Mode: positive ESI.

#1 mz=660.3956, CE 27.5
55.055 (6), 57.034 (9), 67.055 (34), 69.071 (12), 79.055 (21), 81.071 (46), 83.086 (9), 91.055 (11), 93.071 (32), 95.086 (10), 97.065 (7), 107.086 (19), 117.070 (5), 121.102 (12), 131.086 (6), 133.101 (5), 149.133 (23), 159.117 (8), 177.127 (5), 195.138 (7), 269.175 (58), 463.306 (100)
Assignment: C33H58NO12+; most likely C33H54O12 as [M+NH4]+. No structure assigned.
Peaks: 55.055: C4H7+ | 57.034: C3H5O+ | 67.055: C5H7+ | 69.071: C5H9+ | 79.055: C6H7+ | 81.071: C6H9+ | 83.086: C6H11+ | 91.055: C7H7+ | 93.071: C7H9+ | 95.086: C7H11+ | 97.065: C6H9O+ | 107.086: C8H11+ | 117.070: C9H9+ | 121.102: C9H13+ | 131.086: C10H11+ | 133.101: C10H13+ | 149.133: C11H17+ | 159.117: C12H15+ | 177.127: C12H17O+ | 195.138: C12H19O2+ | 269.175: C15H25O4+ | 463.306: C27H43O6+

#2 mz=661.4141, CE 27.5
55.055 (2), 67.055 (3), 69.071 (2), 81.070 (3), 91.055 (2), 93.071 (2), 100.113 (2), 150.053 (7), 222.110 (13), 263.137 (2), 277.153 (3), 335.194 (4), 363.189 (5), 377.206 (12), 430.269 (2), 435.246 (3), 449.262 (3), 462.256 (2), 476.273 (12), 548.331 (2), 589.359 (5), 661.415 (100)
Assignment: C33H58N4NaO8+; most likely C33H58N4O8 as [M+Na]+. No structure assigned. Likely class: Peptidomimetics.
Peaks: 55.055: C4H7+ | 67.055: C5H7+ | 69.071: C5H9+ | 81.070: C6H9+ | 91.055: C7H7+ | 93.071: C7H9+ | 100.113: C6H14N+ | 150.053: C6H9NNaO2+ | 222.110: C10H17NNaO3+ | 263.137: C12H20N2NaO3+ | 277.153: C13H22N2NaO3+ | 377.206: C18H30N2NaO5+ | 435.246: C18H35N4O8+ | 476.273: C23H39N3NaO6+ | 548.331: C27H47N3NaO7+ | 661.415: precursor
Possible structures for C33H58N4O8 [M+Na]+ (probability): Sporidesmolide-I, CC(C)CC1N=C(O)C(C(C)C)N=C(O)C(C(C)C)OC(=O)C(CC(C)C)N(C)C(=O)C(C(C)C)N=C(O)C(C(C)C)OC1=O, p=0.16 | CC(C)CC1NC(=O)C(C(C)C)NC(=O)CC(C)COC(=O)C(CC(C)C)N(C)C(=O)C(C(C)C)NC(=O)C(C(C)C)OC1=O, p=0.14 | something else, p=0.70

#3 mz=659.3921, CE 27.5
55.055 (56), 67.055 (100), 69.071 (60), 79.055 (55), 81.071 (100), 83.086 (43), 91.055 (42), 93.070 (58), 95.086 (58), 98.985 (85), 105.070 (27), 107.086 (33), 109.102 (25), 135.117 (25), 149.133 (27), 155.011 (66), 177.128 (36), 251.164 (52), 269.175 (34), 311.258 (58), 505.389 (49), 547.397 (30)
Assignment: Tentative composition C34H60O10P+.
Peaks: 55.055: C4H7+ | 67.055: C5H7+ | 69.071: C5H9+ | 79.055: C6H7+ | 81.071: C6H9+ | 83.086: C6H11+ | 91.055: C7H7+ | 93.070: C7H9+ | 95.086: C7H11+ | 98.985: H4O4P+ | 105.070: C8H9+ | 107.086: C8H11+ | 109.102: C8H13+ | 135.117: C10H15+ | 149.133: C11H17+ | 155.011: C3H8O5P+ | 177.128: C12H17O+ | 251.164: C15H23O3+ | 269.175: C15H25O4+ | 311.258: C19H35O3+ | 505.389: C31H53O5+

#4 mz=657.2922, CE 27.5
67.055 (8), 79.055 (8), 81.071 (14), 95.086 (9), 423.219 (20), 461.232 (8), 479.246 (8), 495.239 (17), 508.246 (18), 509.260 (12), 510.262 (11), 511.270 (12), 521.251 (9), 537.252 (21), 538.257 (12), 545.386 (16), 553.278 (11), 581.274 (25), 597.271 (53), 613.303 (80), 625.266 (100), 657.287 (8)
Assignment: C36H41N4O8+; most likely C36H40N4O8 as [M+H]+. No structure assigned. Likely class: Tetrapyrroles and derivatives.
Peaks: 67.055: C5H7+ | 79.055: C6H7+ | 81.071: C6H9+ | 95.086: C7H11+ | 423.219: C27H27N4O+ | 461.232: C29H33O5+ | 597.271: C34H37N4O6+ loss of C2H4O2 | 613.303: C35H41N4O6+ loss of CO2 | 625.266: C35H37N4O7+ loss of CH4O | 657.287: precursor

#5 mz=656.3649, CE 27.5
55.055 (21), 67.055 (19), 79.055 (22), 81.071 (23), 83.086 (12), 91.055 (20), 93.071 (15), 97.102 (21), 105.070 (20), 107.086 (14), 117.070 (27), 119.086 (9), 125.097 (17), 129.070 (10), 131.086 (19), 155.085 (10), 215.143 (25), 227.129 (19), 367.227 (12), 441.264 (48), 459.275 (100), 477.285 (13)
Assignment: C33H54NO12+; most likely C33H50O12 as [M+NH4]+. No structure assigned.
Peaks: 55.055: C4H7+ | 67.055: C5H7+ | 79.055: C6H7+ | 81.071: C6H9+ | 83.086: C6H11+ | 91.055: C7H7+ | 93.071: C7H9+ | 97.102: C7H13+ | 105.070: C8H9+ | 107.086: C8H11+ | 117.070: C9H9+ | 119.086: C9H11+ | 125.097: C8H13O+ | 129.070: C10H9+ | 131.086: C10H11+ | 155.085: C12H11+ | 215.143: C15H19O+ | 227.129: C12H19O4+ | 459.275: C27H39O6+ | 477.285: C27H41O7+

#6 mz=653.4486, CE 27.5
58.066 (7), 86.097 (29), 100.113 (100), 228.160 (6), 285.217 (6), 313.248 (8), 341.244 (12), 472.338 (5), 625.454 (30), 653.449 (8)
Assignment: [M+H]+ of C34H60N4O8; a weak lead is Sporidesmolide II, CCC(C)C1N=C(O)C(C(C)C)OC(=O)C(CC(C)C)N(C)C(=O)C(C(C)C)N=C(O)C(C(C)C)OC(=O)C(CC(C)C)N=C1O or something close to it. Likely class: Peptidomimetics.
Peaks: 58.066: C3H8N+ | 86.097: C5H12N+ | 100.113: C6H14N+ | 228.160: C12H22NO3+ | 285.217: C15H29N2O3+ | 313.248: C17H33N2O3+ | 341.244: C18H33N2O4+ | 472.338: C24H46N3O6+ | 625.454: C33H61N4O7+ loss of CO | 653.449: precursor
Possible structures for C34H60N4O8 [M+H]+ (probability): Sporidesmolide II, CCC(C)C1N=C(O)C(C(C)C)OC(=O)C(CC(C)C)N(C)C(=O)C(C(C)C)N=C(O)C(C(C)C)OC(=O)C(CC(C)C)N=C1O, p=0.61 | CC(C)CC1NC(=O)C(C(C)C)NC(=O)C(C(C)C)OC(=O)C(CC(C)C)N(C)C(=O)C(C(C)C)NC(=O)C(CC(C)C)OC1=O, p=0.08 | something else, p=0.31

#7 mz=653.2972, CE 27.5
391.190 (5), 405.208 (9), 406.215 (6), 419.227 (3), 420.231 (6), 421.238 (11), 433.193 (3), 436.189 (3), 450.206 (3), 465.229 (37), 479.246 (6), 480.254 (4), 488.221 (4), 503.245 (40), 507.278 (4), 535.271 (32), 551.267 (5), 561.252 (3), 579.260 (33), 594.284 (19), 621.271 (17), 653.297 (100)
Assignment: C37H41N4O7+; most likely C37H40N4O7 as [M+H]+. No structure assigned.
Peaks: 391.190: C25H27O4+ | 405.208: C27H25N4+ | 433.193: C29H25N2O2+ | 436.189: C24H26N3O5+ | 450.206: C30H28NO3+ | 479.246: C30H31N4O2+ | 480.254: C32H34NO3+ | 551.267: C33H35N4O4+ | 579.260: C34H35N4O5+ loss of C3H6O2 | 621.271: C36H37N4O6+ loss of CH4O | 653.297: precursor
Possible structures for C37H40N4O7 [M+H]+ (probability): C=Cc1c2[nH]c(c1C)C=C1N=C(C(=C(O)C(=O)OC)C3=NC(=CC4=NC(=C2)C(C)=C4CC)C(C)=C3C(=O)OC)C(CCC(=O)OC)C1C, p=0.07 | C=Cc1c(C)c2cc3nc(c4c5nc(cc6[nH]c(cc1[nH]2)c(C)c6CC)C(C)=C5C(=O)OC4(OC)C(=O)OC)C(CCC(=O)OC)C3C, p=0.04 | something else, p=0.89

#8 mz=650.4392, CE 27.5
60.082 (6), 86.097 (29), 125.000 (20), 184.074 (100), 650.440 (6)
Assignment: Likely the lipid PC 25:1;O (C33H65NO9P, [M]+).
Peaks: 60.082: C3H10N+ | 86.097: C5H12N+ | 125.000: C2H6O4P+ | 184.074: C5H15NO4P+ | 650.440: precursor

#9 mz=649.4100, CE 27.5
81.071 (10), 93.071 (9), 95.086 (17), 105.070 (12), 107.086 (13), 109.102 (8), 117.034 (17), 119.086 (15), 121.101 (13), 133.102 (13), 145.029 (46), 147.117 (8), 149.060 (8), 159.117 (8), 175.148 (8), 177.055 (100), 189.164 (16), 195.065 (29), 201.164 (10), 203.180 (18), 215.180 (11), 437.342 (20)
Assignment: [M+H]+ of C40H56O7; a weak lead is Eucalyptolic acid, COc1cc(C=CC(=O)OC2C(O)CC3(C)C(CCC4(C)C3CC=C3C5CC(C)(C)CCC5(C(=O)O)CCC34C)C2(C)C)ccc1O or something close to it. Likely class: Prenol lipids.
Peaks: 81.071: C6H9+ | 93.071: C7H9+ | 95.086: C7H11+ | 105.070: C8H9+ | 107.086: C8H11+ | 109.102: C8H13+ | 117.034: C8H5O+ | 119.086: C9H11+ | 121.101: C9H13+ | 133.102: C10H13+ | 145.029: C9H5O2+ | 147.117: C11H15+ | 149.060: C9H9O2+ | 159.117: C12H15+ | 175.148: C13H19+ | 177.055: C10H9O3+ | 189.164: C14H21+ | 195.065: C10H11O4+ | 201.164: C15H21+ | 203.180: C15H23+ | 215.180: C16H23+ | 437.342: C30H45O2+

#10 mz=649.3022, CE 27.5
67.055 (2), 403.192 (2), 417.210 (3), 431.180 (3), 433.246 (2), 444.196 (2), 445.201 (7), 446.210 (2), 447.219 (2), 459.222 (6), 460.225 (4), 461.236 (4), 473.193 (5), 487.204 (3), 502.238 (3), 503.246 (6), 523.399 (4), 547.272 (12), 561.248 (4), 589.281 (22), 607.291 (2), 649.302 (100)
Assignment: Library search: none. No confident formula. Losses from the precursor: C2H4O2 to 589.281, C6H10O4 to 503.246.

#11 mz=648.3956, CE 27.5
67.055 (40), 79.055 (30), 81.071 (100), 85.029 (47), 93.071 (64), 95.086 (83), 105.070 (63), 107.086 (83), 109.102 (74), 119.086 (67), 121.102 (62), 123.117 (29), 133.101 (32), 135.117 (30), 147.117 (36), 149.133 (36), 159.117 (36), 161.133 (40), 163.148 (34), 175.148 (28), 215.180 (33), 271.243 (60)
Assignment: [M+NH4]+ of C32H54O12; a weak lead is Lyciumoside I, C=CC(C)(CCC=C(C)CCC=C(C)CCC=C(C)COC1OC(CO)C(O)C(O)C1O)OC1OC(CO)C(O)C(O)C1O or something close to it. Likely class: Prenol lipids.
Peaks: 67.055: C5H7+ | 79.055: C6H7+ | 81.071: C6H9+ | 85.029: C4H5O2+ | 93.071: C7H9+ | 95.086: C7H11+ | 105.070: C8H9+ | 107.086: C8H11+ | 109.102: C8H13+ | 119.086: C9H11+ | 121.102: C9H13+ | 123.117: C9H15+ | 133.101: C10H13+ | 135.117: C10H15+ | 147.117: C11H15+ | 149.133: C11H17+ | 159.117: C12H15+ | 161.133: C12H17+ | 163.148: C12H19+ | 175.148: C13H19+ | 215.180: C16H23+ | 271.243: C20H31+

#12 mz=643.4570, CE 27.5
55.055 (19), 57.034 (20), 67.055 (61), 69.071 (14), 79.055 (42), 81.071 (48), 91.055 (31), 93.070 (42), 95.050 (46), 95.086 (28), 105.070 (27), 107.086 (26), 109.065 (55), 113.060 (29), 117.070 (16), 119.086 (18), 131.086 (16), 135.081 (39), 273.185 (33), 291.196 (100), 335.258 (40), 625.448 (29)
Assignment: Tentative composition C39H63O7+.
Peaks: 55.055: C4H7+ | 57.034: C3H5O+ | 67.055: C5H7+ | 69.071: C5H9+ | 79.055: C6H7+ | 81.071: C6H9+ | 91.055: C7H7+ | 93.070: C7H9+ | 95.050: C6H7O+ | 95.086: C7H11+ | 105.070: C8H9+ | 107.086: C8H11+ | 109.065: C7H9O+ | 113.060: C6H9O2+ | 117.070: C9H9+ | 119.086: C9H11+ | 131.086: C10H11+ | 135.081: C9H11O+ | 273.185: C18H25O2+ | 291.196: C18H27O3+ | 335.258: C21H35O3+ | 625.448: C39H61O6+ loss of H2O

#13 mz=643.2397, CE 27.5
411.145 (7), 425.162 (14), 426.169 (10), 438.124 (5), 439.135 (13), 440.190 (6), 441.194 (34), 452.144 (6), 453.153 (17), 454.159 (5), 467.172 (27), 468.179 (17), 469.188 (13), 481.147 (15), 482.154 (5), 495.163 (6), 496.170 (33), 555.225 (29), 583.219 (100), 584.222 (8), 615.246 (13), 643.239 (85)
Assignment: Tentative composition C34H35N4O9+.
Peaks: 425.162: C25H21N4O3+ | 439.135: C31H19O3+ | 441.194: C26H25N4O3+ | 453.153: C23H23N3O7+• | 469.188: C27H25N4O4+ | 481.147: C24H23N3O8+• | 555.225: C31H31N4O6+ loss of C3H4O3 | 583.219: C32H31N4O7+ loss of C2H4O2 | 615.246: C33H35N4O8+ loss of CO | 643.239: precursor

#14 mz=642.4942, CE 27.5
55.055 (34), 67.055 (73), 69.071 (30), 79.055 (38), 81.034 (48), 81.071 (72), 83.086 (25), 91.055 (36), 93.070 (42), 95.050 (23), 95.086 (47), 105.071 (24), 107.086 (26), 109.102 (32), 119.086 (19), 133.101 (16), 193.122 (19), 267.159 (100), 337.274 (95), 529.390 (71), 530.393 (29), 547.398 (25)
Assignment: Tentative composition C36H68NO8+.
Peaks: 55.055: C4H7+ | 67.055: C5H7+ | 69.071: C5H9+ | 79.055: C6H7+ | 81.034: C5H5O+ | 81.071: C6H9+ | 83.086: C6H11+ | 91.055: C7H7+ | 93.070: C7H9+ | 95.050: C6H7O+ | 95.086: C7H11+ | 105.071: C8H9+ | 107.086: C8H11+ | 109.102: C8H13+ | 119.086: C9H11+ | 133.101: C10H13+ | 193.122: C12H17O2+ | 267.159: C15H23O4+ | 337.274: C21H37O3+ | 529.390: C33H53O5+

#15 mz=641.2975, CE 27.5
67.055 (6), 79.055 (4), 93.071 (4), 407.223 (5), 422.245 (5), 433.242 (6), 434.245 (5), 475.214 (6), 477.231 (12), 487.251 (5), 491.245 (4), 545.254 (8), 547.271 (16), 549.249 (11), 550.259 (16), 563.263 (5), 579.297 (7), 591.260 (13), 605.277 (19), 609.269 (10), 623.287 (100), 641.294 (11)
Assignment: C36H41N4O7+; most likely C36H40N4O7 as [M+H]+. No structure assigned. Likely class: Tetrapyrroles and derivatives.
Peaks: 67.055: C5H7+ | 79.055: C6H7+ | 93.071: C7H9+ | 422.245: C25H32N3O3+ | 434.245: C26H32N3O3+ | 487.251: C32H31N4O+ | 549.249: C33H33N4O4+ loss of C3H8O3 | 550.259: C35H36NO5+ loss of CH5N3O2 | 579.297: C35H39N4O4+ loss of CH2O3 | 591.260: C35H35N4O5+ loss of CH6O2 | 605.277: C36H37N4O5+ loss of 2 H2O | 623.287: C36H39N4O6+ loss of H2O | 641.294: precursor

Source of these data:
Study organism: Rosa multiflora
MS platform: Q Exactive
Title: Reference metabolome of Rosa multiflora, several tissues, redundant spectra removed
